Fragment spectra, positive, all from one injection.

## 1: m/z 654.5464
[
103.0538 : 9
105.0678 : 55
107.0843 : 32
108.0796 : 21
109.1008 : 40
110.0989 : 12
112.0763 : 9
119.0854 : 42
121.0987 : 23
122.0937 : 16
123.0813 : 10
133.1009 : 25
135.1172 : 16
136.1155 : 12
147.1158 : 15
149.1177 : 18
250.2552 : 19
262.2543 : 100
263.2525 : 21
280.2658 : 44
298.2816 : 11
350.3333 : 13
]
Fragments with one fitting formula: 149.1177 C7H17O3+, 135.1172 C10H15+, 133.1009 C10H13+, 123.0813 C8H11O+, 119.0854 C9H11+. No formula scored well. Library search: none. tR 6.6 min.

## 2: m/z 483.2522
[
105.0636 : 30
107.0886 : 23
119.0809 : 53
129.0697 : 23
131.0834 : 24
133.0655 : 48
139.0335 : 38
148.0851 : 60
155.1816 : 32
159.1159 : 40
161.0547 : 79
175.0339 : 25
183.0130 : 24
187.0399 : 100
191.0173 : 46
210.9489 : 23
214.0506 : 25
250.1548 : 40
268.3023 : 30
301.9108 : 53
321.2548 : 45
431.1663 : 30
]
Fragments with one fitting formula: 119.0809 C4H11N2O2+. No formula scored well. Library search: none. tR 5.6 min.

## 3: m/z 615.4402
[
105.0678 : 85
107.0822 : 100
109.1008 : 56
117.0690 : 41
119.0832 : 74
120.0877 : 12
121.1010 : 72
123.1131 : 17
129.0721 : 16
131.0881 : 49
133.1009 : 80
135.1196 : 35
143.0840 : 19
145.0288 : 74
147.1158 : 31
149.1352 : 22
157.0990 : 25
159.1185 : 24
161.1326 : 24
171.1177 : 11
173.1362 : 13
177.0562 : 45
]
Fragments with one fitting formula: 171.1177 C13H15+, 161.1326 C12H17+, 133.1009 C10H13+, 121.1010 C9H13+. No formula scored well. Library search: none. tR 6.6 min.

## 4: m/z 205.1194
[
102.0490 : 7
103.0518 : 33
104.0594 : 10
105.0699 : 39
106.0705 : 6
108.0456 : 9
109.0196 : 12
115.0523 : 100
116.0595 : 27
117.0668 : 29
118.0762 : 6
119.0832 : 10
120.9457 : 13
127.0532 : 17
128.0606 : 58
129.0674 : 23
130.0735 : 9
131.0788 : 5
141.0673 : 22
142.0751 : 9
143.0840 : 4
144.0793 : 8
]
Ion formula probably C11H18NaO2+. Estimated probability 0.58. tR 4.5 min.
Fragment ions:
  105.0699 C8H9+

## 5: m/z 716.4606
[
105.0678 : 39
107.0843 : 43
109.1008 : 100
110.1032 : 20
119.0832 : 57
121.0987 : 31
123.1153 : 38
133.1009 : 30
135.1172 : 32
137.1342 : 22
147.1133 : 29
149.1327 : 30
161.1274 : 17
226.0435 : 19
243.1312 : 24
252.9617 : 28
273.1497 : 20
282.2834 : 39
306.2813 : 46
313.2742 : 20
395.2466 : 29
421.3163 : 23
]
Fragments with one fitting formula: 149.1327 C11H17+, 135.1172 C10H15+, 133.1009 C10H13+. No formula scored well. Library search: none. tR 6.8 min.

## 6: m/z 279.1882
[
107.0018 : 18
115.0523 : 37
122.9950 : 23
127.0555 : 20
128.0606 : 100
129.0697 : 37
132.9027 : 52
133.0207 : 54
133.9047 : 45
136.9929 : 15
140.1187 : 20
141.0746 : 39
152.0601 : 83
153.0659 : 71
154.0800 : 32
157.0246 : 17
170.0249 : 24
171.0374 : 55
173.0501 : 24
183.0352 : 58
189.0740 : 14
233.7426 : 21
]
Fragments with one fitting formula: 127.0555 C10H7+. No formula scored well. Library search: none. tR 5.9 min.

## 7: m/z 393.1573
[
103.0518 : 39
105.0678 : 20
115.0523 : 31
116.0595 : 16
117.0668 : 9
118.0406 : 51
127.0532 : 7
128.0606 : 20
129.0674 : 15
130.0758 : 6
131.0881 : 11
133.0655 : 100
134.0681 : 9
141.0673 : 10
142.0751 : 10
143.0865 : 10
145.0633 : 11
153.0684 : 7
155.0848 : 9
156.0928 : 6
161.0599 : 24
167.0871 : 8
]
Fragments with one fitting formula: 143.0865 C11H11+. No formula scored well. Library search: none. tR 4.6 min.

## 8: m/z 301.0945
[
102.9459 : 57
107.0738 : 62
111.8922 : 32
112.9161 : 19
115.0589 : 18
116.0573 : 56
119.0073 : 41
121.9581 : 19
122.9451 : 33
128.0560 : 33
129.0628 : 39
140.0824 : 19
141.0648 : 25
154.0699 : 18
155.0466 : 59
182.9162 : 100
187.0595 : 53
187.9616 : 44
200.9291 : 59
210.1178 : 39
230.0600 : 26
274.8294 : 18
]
No formula scored well. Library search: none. tR 5.4 min.

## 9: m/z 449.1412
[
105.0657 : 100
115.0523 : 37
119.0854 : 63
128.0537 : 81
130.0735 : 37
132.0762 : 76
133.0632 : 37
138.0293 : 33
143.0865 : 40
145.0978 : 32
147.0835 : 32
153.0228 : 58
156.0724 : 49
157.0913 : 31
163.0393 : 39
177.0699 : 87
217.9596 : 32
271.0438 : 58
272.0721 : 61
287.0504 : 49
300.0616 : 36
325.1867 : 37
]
Fragments with one fitting formula: 143.0865 C11H11+, 119.0854 C9H11+. No formula scored well. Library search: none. tR 4.9 min.

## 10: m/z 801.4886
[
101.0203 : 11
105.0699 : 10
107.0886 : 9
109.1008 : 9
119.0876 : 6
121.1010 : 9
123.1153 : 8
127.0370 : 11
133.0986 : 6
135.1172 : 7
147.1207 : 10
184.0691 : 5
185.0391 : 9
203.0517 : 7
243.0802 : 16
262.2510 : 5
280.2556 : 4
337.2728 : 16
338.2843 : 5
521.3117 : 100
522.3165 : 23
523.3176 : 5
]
Fragments with one fitting formula: 135.1172 C10H15+, 121.1010 C9H13+, 105.0699 C8H9+. No formula scored well. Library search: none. tR 6.7 min.

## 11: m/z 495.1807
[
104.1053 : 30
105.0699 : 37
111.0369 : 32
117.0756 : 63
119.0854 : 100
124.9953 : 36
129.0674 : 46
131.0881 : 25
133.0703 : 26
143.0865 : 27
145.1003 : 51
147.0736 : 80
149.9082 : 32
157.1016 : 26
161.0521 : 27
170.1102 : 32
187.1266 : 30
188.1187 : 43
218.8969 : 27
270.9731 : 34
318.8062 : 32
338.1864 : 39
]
Fragments with one fitting formula: 157.1016 C12H13+, 143.0865 C11H11+, 119.0854 C9H11+, 105.0699 C8H9+. No formula scored well. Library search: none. tR 5.2 min.

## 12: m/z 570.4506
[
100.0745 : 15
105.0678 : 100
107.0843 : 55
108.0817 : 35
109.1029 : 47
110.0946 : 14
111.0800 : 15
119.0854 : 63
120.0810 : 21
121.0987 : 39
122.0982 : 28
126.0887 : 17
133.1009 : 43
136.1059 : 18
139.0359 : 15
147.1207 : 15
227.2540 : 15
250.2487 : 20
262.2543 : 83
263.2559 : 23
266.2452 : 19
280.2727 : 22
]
Fragments with one fitting formula: 133.1009 C10H13+, 120.0810 C8H10N+, 119.0854 C9H11+, 108.0817 C7H10N+. No formula scored well. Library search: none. tR 6.1 min.

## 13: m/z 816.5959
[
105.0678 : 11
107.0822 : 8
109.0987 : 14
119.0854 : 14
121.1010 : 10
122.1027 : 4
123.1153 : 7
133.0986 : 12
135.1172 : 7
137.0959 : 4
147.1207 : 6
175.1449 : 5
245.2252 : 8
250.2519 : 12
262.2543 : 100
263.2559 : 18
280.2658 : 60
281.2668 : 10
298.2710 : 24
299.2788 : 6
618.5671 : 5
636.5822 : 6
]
Fragments with one fitting formula: 135.1172 C10H15+, 121.1010 C9H13+, 119.0854 C9H11+. No formula scored well. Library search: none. tR 6.6 min.

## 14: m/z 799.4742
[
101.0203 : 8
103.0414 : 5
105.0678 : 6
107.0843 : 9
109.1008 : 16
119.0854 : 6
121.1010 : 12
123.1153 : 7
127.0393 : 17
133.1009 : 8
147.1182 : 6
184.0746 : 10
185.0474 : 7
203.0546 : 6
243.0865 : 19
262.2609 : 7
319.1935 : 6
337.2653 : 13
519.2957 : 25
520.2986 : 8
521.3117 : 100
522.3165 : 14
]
Fragments with one fitting formula: 133.1009 C10H13+, 121.1010 C9H13+, 119.0854 C9H11+. No formula scored well. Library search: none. tR 6.6 min.

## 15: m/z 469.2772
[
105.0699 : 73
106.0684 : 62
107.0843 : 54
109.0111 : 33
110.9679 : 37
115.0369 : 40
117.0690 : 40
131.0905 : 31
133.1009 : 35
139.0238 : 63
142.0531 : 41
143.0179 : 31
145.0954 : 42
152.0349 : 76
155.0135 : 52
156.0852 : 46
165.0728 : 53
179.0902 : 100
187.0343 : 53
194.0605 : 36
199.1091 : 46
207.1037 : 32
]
Fragments with one fitting formula: 133.1009 C10H13+, 105.0699 C8H9+. No formula scored well. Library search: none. tR 6.4 min.

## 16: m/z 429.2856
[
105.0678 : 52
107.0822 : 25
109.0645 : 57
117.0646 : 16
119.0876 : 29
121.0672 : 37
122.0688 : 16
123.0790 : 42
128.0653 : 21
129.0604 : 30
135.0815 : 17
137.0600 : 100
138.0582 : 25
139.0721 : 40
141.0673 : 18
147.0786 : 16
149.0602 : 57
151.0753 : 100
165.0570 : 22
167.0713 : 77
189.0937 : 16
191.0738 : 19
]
Fragments with one fitting formula: 135.0815 C9H11O+, 117.0646 C4H9N2O2+. No formula scored well. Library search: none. tR 6.4 min.

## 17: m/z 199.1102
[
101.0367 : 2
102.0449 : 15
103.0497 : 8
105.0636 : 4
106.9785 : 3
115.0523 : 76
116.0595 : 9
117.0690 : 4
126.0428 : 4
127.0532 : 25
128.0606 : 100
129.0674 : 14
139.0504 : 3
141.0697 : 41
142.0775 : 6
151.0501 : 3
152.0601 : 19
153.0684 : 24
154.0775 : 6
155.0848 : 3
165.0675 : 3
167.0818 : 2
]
Precursor loses C2H6O to 153.0684. Fragments with one fitting formula: 141.0697 C11H9+. No formula scored well. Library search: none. tR 4.5 min.

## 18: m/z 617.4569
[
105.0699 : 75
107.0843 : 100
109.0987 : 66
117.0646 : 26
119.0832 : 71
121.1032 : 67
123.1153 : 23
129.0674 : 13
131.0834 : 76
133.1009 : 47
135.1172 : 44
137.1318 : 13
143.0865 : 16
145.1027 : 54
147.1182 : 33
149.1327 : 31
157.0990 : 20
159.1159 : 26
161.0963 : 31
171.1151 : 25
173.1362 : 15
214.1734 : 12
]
Fragments with one fitting formula: 149.1327 C11H17+, 143.0865 C11H11+, 135.1172 C10H15+, 133.1009 C10H13+, 117.0646 C4H9N2O2+, 105.0699 C8H9+. No formula scored well. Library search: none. tR 6.4 min.

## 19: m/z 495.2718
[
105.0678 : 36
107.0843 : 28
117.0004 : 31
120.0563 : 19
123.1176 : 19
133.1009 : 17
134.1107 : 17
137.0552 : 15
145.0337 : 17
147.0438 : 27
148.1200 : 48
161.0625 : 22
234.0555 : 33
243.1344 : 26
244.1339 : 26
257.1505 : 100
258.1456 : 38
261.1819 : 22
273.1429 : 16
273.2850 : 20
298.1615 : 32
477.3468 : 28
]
Fragments with one fitting formula: 133.1009 C10H13+, 123.1176 C9H15+. No formula scored well. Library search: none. tR 6.1 min.

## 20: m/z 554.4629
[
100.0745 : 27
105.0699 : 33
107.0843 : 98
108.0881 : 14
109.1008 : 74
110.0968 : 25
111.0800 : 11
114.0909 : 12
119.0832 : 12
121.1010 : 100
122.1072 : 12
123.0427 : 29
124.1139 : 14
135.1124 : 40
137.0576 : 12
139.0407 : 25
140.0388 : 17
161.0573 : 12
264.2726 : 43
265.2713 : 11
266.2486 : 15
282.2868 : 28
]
Fragments with one fitting formula: 121.1010 C9H13+, 110.0968 C7H12N+, 105.0699 C8H9+. No formula scored well. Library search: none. tR 6.3 min.

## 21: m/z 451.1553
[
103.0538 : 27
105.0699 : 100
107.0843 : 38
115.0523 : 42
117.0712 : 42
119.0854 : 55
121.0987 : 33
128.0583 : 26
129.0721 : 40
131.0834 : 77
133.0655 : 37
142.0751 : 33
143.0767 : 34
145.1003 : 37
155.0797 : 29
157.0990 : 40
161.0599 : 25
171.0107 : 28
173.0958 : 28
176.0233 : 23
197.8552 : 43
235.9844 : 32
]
Fragments with one fitting formula: 119.0854 C9H11+, 105.0699 C8H9+. No formula scored well. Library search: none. tR 4.6 min.

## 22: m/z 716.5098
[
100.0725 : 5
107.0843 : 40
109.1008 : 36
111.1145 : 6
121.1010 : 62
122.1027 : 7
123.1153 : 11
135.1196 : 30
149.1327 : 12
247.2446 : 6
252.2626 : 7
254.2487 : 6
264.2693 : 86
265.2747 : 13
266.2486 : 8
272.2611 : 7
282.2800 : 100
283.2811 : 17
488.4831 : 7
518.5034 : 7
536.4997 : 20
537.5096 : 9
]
Fragments with one fitting formula: 149.1327 C11H17+, 121.1010 C9H13+. No formula scored well. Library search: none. tR 6.3 min.

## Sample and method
Species: Tasmannia piperita
Mass spectrometer: Xevo G2 XS Tof
Preparation in this study: Plant extract analysed by UPLC-QTOF (Xevo G2 XS) in data-dependent acquisition mode.
Run details: material: plant extract
Study: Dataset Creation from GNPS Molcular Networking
